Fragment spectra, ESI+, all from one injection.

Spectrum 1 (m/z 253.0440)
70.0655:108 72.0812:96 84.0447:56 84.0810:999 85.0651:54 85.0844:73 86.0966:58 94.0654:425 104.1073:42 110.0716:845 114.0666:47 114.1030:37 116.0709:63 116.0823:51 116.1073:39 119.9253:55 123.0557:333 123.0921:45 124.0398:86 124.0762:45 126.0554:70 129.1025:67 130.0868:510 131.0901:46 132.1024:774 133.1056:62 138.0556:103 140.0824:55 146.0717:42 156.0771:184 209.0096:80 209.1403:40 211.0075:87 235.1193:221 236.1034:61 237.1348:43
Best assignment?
Small ions: 126.0554 C6H8NO2+, 124.0398 C6H6NO2+, 123.0557 C6H7N2O+, 94.0654 C6H8N+, 84.0447 C4H6NO+, 70.0655 C4H8N+. It comes off at 15 s.

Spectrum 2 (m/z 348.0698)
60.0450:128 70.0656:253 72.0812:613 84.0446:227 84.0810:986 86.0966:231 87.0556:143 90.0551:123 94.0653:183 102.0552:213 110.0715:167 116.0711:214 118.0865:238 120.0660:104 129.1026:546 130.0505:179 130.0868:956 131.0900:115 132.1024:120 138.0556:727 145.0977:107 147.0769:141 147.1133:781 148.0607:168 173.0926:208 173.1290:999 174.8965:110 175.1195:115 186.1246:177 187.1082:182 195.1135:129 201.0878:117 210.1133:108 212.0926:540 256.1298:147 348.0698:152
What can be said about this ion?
Small ions: 173.0926 C7H13N2O3+, 147.1133 C6H15N2O2+, 147.0769 C5H11N2O3+, 145.0977 C6H13N2O2+, 138.0556 C7H8NO2+, 132.1024 C6H14NO2+, 130.0868 C6H12NO2+, 130.0505 C5H8NO3+, 129.1026 C6H13N2O+, 120.0660 C4H10NO3+, 118.0865 C5H12NO2+, 116.0711 C5H10NO2+, 110.0715 C5H8N3+, 102.0552 C4H8NO2+, 94.0653 C6H8N+, 90.0551 C3H8NO2+, 87.0556 C3H7N2O+, 86.0966 C5H12N+, 84.0810 C5H10N+, 84.0446 C4H6NO+, 72.0812 C4H10N+, 70.0656 C4H8N+, 60.0450 C2H6NO+. Often a marker: 110.0715 (histidine immonium), 86.0966 (leucine or isoleucine immonium), 84.0810 (lysine or pipecolate immonium); isomers are possible. Ranked ion formulas (unconfirmed): C12H18N3O5S2+ 0.09. It comes off at 18 s.

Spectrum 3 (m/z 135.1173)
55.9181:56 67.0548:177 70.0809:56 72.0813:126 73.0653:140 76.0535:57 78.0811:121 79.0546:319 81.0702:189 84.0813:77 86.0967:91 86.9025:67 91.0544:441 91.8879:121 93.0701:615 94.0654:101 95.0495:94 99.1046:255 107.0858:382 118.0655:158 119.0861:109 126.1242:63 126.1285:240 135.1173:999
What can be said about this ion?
Precursor loses C2H4 to 107.0858, C3H6 to 93.0701, C4H8 to 79.0546, C5H8 to 67.0548. Small ions: 119.0861 C9H11+, 107.0858 C8H11+, 93.0701 C7H9+, 91.0544 C7H7+, 81.0702 C6H9+, 79.0546 C6H7+, 67.0548 C5H7+. Often a marker: 91.0544 (benzyl or tropylium); isomers are possible. It comes off at 158 s.

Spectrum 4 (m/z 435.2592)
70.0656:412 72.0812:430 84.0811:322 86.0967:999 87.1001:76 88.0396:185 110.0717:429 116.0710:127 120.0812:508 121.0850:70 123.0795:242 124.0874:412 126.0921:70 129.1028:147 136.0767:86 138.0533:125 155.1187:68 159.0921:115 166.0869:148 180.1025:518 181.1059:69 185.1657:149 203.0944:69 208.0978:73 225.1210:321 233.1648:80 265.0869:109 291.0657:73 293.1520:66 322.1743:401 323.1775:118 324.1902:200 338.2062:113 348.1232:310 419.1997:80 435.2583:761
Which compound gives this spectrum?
Likely formula C20H36N4O5 ([M+Na]+, ion C20H36N4NaO5+). Another ion of the same compound would help confirm this. (p = 0.75). It comes off at 169 s.
Assigned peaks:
70.0656 C4H8N+
72.0812 C4H10N+
84.0811 C5H10N+
86.0967 C5H12N+
88.0396 C3H6NO2+
110.0717 C5H8N3+
116.0710 C5H10NO2+
120.0812 C8H10N+
123.0795 C6H9N3+•
124.0874 C6H10N3+
129.1028 C6H13N2O+
136.0767 C8H10NO+
138.0533 C5H9NNaO2+
155.1187 C8H15N2O+
159.0921 C10H11N2+
166.0869 C9H12NO2+
180.1025 C10H14NO2+
185.1657 C10H21N2O+
208.0978 C11H14NO3+
225.1210 C9H18N2NaO3+
233.1648 C14H21N2O+
322.1743 C14H25N3NaO4+
324.1902 C14H27N3NaO4+
338.2062 C15H29N3NaO4+ (loss of C5H7NO)
435.2583 precursor

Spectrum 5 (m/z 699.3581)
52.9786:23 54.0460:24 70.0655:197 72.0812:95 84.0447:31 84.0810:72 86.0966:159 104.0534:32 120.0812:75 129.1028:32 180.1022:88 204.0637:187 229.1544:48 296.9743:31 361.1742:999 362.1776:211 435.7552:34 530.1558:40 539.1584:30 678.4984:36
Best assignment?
Small ions: 120.0812 C8H10N+, 86.0966 C5H12N+, 84.0810 C5H10N+, 72.0812 C4H10N+, 70.0655 C4H8N+. Often a marker: 86.0966 (leucine or isoleucine immonium), 70.0655 (proline immonium); isomers are possible. It comes off at 190 s.

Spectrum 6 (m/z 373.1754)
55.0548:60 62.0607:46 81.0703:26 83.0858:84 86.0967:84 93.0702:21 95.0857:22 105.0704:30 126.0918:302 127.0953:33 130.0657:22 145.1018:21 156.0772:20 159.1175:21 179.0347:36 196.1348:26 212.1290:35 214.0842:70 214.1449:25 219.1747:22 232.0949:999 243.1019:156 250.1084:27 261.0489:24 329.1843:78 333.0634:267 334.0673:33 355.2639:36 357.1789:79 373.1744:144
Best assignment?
Small ions: 126.0918 C7H12NO+, 86.0967 C5H12N+, 83.0858 C6H11+, 55.0548 C4H7+. It comes off at 202 s.

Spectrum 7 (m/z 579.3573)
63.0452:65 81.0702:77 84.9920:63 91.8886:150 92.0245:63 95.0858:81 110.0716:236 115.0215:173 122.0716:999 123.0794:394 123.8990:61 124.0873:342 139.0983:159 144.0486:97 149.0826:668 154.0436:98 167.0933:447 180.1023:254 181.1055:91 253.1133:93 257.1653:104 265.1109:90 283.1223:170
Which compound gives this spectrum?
Small ions: 167.0933 C7H11N4O+, 149.0826 C7H9N4+, 139.0983 C6H11N4+, 124.0873 C6H10N3+, 122.0716 C6H8N3+, 110.0716 C5H8N3+, 95.0858 C7H11+, 92.0245 C4H2N3+, 81.0702 C6H9+. Often a marker: 110.0716 (histidine immonium); isomers are possible. It comes off at 241 s.

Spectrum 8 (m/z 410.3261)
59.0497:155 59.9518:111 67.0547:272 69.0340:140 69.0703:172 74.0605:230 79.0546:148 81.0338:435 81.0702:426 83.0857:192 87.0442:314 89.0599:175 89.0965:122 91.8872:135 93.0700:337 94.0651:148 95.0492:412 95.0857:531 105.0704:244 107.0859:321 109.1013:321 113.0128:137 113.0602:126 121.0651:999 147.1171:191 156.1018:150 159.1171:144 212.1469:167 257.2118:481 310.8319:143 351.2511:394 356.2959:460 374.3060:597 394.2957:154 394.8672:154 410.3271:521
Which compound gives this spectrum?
Precursor loses 2 H2O to 374.3060, 3 H2O to 356.2959. Ranked ion formulas (unconfirmed): C24H44NO4+ 0.55. Under C24H44NO4+: assigned ions: 394.2957 C23H40NO4+, 374.3060 C24H40NO2+, 356.2959 C24H38NO+, 257.2118 C15H29O3+, 159.1171 C12H15+, 156.1018 C8H14NO2+, 147.1171 C11H15+, 121.0651 C8H9O+, 113.0602 C6H9O2+, 109.1013 C8H13+, 107.0859 C8H11+, 105.0704 C8H9+, 95.0857 C7H11+, 95.0492 C6H7O+, 93.0700 C7H9+, 89.0965 C5H13O+, 87.0442 C4H7O2+, 83.0857 C6H11+, 81.0702 C6H9+, 81.0338 C5H5O+, 79.0546 C6H7+, 69.0703 C5H9+, 69.0340 C4H5O+, 67.0547 C5H7+, 59.0497 C3H7O+. It comes off at 263 s.

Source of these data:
Source: Homo sapiens
Acquired on: Q Exactive
Sample metadata: extract: methanol-water (1:1); material: feces; treatment: omnivore diet; method: Q Exactive, C18 reverse phase, positive mode; material form: aqueous
Project: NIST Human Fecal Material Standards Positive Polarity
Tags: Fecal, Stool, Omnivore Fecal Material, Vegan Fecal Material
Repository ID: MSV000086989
